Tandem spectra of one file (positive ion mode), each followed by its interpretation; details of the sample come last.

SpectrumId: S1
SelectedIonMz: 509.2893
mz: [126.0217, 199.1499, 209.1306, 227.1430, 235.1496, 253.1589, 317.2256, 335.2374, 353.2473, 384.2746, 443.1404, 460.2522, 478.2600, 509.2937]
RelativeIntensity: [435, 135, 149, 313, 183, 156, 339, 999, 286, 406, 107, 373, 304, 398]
assignment: [null, "C15H19+", "C11H17N2O2+", "C16H19O+", null, null, "C16H33N2O2S+ (loss of C7H12O6)", "C16H35N2O3S+ (loss of C7H10O5)", "C16H37N2O4S+ (loss of C7H8O4)", "C21H38NO5+ (loss of C2H7NO3S)", null, null, null, null]
Interpretation: Ion C23H45N2O8S+, likely [M+H]+ of C23H44N2O8S; structure open. Likely class: Fatty Acyls. A better scan would help confirm this. (p = 0.89). Elutes at 255 s.
Ranked candidates for C23H44N2O8S [M+H]+: C[N+](C)(C)CC(CC(=O)[O-])OC(=O)CCCCCCCCCCCCC(=O)NCCS(=O)(=O)O (in silico) (18%) | not listed (82%)

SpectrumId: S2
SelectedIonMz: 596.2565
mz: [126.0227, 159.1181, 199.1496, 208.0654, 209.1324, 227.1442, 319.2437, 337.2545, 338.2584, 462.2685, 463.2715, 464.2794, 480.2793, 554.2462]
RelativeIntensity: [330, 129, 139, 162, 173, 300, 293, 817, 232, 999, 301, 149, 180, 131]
assignment: ["C2H8NO3S+", "C12H15+", "C15H19+", "C7H14NO4S+", "C16H17+", "C16H19O+", "C24H31+", "C24H33O+", null, null, null, null, null, "C24H44NO9S2+ (loss of C2H2O)"]
Interpretation: Tentatively 3-Sulfocholyltaurine, CC(CCC(=O)NCCS(=O)(=O)O)C1CCC2C3C(O)CC4CC(OS(=O)(=O)O)CCC4(C)C3CC(O)C12C or a related isomer (C26H45NO10S2, [M+H]+). Likely class: Steroids and steroid derivatives. (p = 0.52). Elutes at 245 s.
Ranked candidates for C26H45NO10S2 [M+H]+: 3-Sulfocholyltaurine, CC(CCC(=O)NCCS(=O)(=O)O)C1CCC2C3C(O)CC4CC(OS(=O)(=O)O)CCC4(C)C3CC(O)C12C (40%) | CC(CCC(=O)NCCS(=O)(=O)O)C1CCC2C3C(OS(=O)(=O)O)CC4CC(O)CCC4(C)C3CC(O)C12C (13%) | CC(CCC(=O)NCCS(=O)(=O)O)C1CCC2C3C(OS(=O)(=O)O)C(O)C4CC(O)CCC4(C)C3CCC12C (6%) | not listed (41%)

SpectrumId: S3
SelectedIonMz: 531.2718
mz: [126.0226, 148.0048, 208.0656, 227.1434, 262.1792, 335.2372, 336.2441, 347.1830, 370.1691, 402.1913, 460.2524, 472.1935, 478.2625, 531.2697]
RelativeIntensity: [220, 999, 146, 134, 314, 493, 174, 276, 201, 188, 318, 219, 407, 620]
assignment: ["C2H8NO3S+", "C2H7NNaO3S+", "C7H14NO4S+", "C16H19O+", "C14H25NNaO2+", null, null, null, "C16H29NNaO5S+ (loss of C7H15NO3)", null, "C23H40O7S+•", null, null, "C23H44N2NaO8S+ (precursor)"]
Interpretation: Ion C23H44N2NaO8S+, likely [M+Na]+ of C23H44N2O8S; structure open. A better scan would help confirm this. (p = 0.81). Elutes at 254 s.
Ranked candidates for C23H44N2O8S [M+Na]+: C[N+](C)(C)CC(CC(=O)[O-])OC(=O)CCCCCCCCCCCCC(=O)NCCS(=O)(=O)O (in silico) (14%) | not listed (86%)

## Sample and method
Organism: Acinonyx jubatus
Mass spectrometer: maXis
Material: feces
Health: healthy
Treatment: Special Beef diet
Project: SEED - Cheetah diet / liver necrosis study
